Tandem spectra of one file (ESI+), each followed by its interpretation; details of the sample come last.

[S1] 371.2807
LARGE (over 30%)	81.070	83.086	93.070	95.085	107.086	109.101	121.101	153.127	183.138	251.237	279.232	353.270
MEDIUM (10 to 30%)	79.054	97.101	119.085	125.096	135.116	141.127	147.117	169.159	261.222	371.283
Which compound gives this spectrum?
Tentatively the lipid MG 18:2;O (C21H38O5, [M+H]+). RT = 6.0 min.
Peak formulas, by exact mass: 371.283 C21H39O5+ (precursor); 279.232 C18H31O2+ (C3H8O3 lost); 261.222 C18H29O+; 251.237 C17H31O+; 183.138 C11H19O2+; 169.159 C11H21O+; 153.127 C10H17O+; 147.117 C11H15+; 141.127 C9H17O+; 135.116 C10H15+; 125.096 C8H13O+; 121.101 C9H13+; 119.085 C9H11+; 109.101 C8H13+; 107.086 C8H11+; 97.101 C7H13+; 95.085 C7H11+; 93.070 C7H9+; 83.086 C6H11+; 81.070 C6H9+; 79.054 C6H7+

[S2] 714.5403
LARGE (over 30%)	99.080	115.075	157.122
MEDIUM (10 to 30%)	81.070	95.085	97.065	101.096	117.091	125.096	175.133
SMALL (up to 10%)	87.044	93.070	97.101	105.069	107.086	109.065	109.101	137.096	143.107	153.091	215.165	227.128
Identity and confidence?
Candidate ion formulas, none certain: C38H78NNaO7P+ 0.27; C40H77NO7P+ 0.22. By mass alone: 157.122 C9H17O2+, 153.091 C9H13O2+, 143.107 C8H15O2+, 137.096 C9H13O+, 125.096 C8H13O+, 117.091 C6H13O2+, 115.075 C6H11O2+, 109.101 C8H13+, 109.065 C7H9O+, 107.086 C8H11+, 105.069 C8H9+, 101.096 C6H13O+, 99.080 C6H11O+, 97.101 C7H13+, 97.065 C6H9O+, 95.085 C7H11+, 93.070 C7H9+, 87.044 C4H7O2+, 81.070 C6H9+. RT = 6.5 min

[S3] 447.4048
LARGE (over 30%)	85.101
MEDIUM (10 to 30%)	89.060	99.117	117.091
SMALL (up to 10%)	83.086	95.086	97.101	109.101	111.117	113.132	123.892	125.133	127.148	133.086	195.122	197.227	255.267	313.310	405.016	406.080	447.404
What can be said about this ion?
[M+H]+ of C26H54O5; a weak lead is 2-[2-[2-(2-octadecoxyethoxy)ethoxy]ethoxy]ethanol, CCCCCCCCCCCCCCCCCCOCCOCCOCCOCCO or something close to it. RT = 8.5 min.
Peak formulas, by exact mass: 447.404 C26H55O5+ (precursor); 313.310 C20H41O2+; 195.122 C8H19O5+; 127.148 C9H19+; 117.091 C6H13O2+; 113.132 C8H17+; 111.117 C8H15+; 109.101 C8H13+; 99.117 C7H15+; 97.101 C7H13+; 85.101 C6H13+; 83.086 C6H11+
Candidates for C26H54O5 [M+H]+, with the chance of each: 2-[2-[2-(2-octadecoxyethoxy)ethoxy]ethoxy]ethanol, CCCCCCCCCCCCCCCCCCOCCOCCOCCOCCO (0.24); 1-[2-[2-[2-(2-ethoxyethoxy)ethoxy]ethoxy]ethoxy]hexadecane, CCCCCCCCCCCCCCCCOCCOCCOCCOCCOCC (0.05); CCCCCCCCCCCCCCOCC(C)OCC(C)OCC(C)OCC(C)O (in silico) (0.04); not listed (0.67)

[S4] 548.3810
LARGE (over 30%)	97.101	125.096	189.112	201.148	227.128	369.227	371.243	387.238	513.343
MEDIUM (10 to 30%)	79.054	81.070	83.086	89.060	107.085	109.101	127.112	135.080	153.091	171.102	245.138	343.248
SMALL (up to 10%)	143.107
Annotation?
Best ion formula, uncertain: C28H54NO9+. RT = 6.3 min.
Peak formulas, by exact mass: 513.343 C28H49O8+ (H2O + NH3 lost); 387.238 C20H35O7+; 371.243 C20H35O6+; 343.248 C19H35O5+; 245.138 C12H21O5+; 227.128 C12H19O4+; 201.148 C11H21O3+; 189.112 C9H17O4+; 171.102 C9H15O3+; 153.091 C9H13O2+; 143.107 C8H15O2+; 135.080 C9H11O+; 127.112 C8H15O+; 125.096 C8H13O+; 109.101 C8H13+; 107.085 C8H11+; 97.101 C7H13+; 89.060 C4H9O2+; 83.086 C6H11+; 81.070 C6H9+; 79.054 C6H7+

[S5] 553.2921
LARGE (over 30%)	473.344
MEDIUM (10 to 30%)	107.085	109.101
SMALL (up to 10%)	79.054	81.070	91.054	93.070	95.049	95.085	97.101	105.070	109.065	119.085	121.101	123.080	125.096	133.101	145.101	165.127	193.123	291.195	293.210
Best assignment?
By mass alone: 145.101 C11H13+, 133.101 C10H13+, 125.096 C8H13O+, 123.080 C8H11O+, 109.101 C8H13+, 107.085 C8H11+, 105.070 C8H9+, 97.101 C7H13+, 95.085 C7H11+, 95.049 C6H7O+, 93.070 C7H9+, 81.070 C6H9+, 79.054 C6H7+. RT = 6.0 min

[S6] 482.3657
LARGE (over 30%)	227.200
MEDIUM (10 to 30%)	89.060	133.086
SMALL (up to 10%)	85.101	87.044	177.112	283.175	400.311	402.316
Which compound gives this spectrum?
[M+NH4]+ of C24H48O8; probably CCCCCCCCCCCC(=O)OCCOCCOCCOCCOCCOCCO or a near isomer. RT = 6.3 min.
Peak formulas, by exact mass: 283.175 C12H27O7+; 227.200 C14H27O2+; 133.086 C6H13O3+; 89.060 C4H9O2+
Candidates for C24H48O8 [M+NH4]+, with the chance of each: CCCCCCCCCCCC(=O)OCCOCCOCCOCCOCCOCCO (0.73); not listed (0.27)

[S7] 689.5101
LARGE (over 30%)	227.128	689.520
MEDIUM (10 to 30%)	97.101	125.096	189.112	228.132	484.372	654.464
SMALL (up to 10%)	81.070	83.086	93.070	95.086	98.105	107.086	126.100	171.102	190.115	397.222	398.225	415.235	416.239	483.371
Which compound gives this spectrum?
By mass alone: 171.102 C9H15O3+, 125.096 C8H13O+, 107.086 C8H11+, 97.101 C7H13+, 95.086 C7H11+, 93.070 C7H9+, 83.086 C6H11+, 81.070 C6H9+. RT = 8.1 min

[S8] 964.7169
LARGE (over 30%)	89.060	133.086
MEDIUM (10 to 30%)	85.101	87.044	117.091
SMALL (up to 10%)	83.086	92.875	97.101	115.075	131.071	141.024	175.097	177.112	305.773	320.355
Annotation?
[M+NH4]+ of C48H98O17; a weak lead is CCCCCCCCCCCCCCCCOCCOCCOCCOCCOCCOCCOCCOCCOCCOCCOCCOCCOCCOCCOCCOCCO or something close to it. RT = 7.7 min.
Peak formulas, by exact mass: 177.112 C8H17O4+; 133.086 C6H13O3+; 131.071 C6H11O3+; 117.091 C6H13O2+; 97.101 C7H13+; 89.060 C4H9O2+; 87.044 C4H7O2+; 85.101 C6H13+
Candidates for C48H98O17 [M+NH4]+, with the chance of each: CCCCCCCCCCCCCCCCOCCOCCOCCOCCOCCOCCOCCOCCOCCOCCOCCOCCOCCOCCOCCOCCO (0.62); not listed (0.38)

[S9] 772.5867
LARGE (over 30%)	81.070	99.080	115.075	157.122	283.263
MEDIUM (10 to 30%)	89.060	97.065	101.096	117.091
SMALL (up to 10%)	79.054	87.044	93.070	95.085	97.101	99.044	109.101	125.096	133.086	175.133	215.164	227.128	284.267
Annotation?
By mass alone: 157.122 C9H17O2+, 133.086 C6H13O3+, 117.091 C6H13O2+, 115.075 C6H11O2+, 101.096 C6H13O+, 99.080 C6H11O+, 97.101 C7H13+, 97.065 C6H9O+, 95.085 C7H11+, 93.070 C7H9+, 89.060 C4H9O2+, 81.070 C6H9+, 79.054 C6H7+. RT = 6.7 min

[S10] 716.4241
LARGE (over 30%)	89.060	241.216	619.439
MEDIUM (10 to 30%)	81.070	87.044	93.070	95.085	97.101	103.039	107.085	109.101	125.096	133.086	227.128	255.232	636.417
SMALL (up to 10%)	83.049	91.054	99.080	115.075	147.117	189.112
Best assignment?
Best ion formula, uncertain: C31H67NNaO13S+. Another ion of the same compound would help confirm this. RT = 6.5 min.
Peak formulas, by exact mass: 619.439 C31H64NaO10+ (H3NO3S lost); 255.232 C16H31O2+; 241.216 C15H29O2+; 227.128 C12H19O4+; 189.112 C9H17O4+; 147.117 C11H15+; 133.086 C6H13O3+; 125.096 C8H13O+; 115.075 C6H11O2+; 109.101 C8H13+; 107.085 C8H11+; 103.039 C4H7O3+; 99.080 C6H11O+; 97.101 C7H13+; 95.085 C7H11+; 93.070 C7H9+; 91.054 C7H7+; 89.060 C4H9O2+; 87.044 C4H7O2+; 83.049 C5H7O+; 81.070 C6H9+

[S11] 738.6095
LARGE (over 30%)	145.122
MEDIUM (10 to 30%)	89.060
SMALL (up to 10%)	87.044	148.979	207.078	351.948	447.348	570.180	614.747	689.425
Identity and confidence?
By mass alone: 145.122 C8H17O2+, 89.060 C4H9O2+. Often a marker: 89.060 (polyethylene glycol unit); isomers are possible. RT = 8.3 min

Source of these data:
Study organism: Homo sapiens
Mass spectrometer: Q Exactive
Study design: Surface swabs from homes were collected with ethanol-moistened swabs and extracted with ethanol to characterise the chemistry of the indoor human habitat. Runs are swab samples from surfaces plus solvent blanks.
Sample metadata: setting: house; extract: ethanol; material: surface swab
Data set: Homechem LCMS data
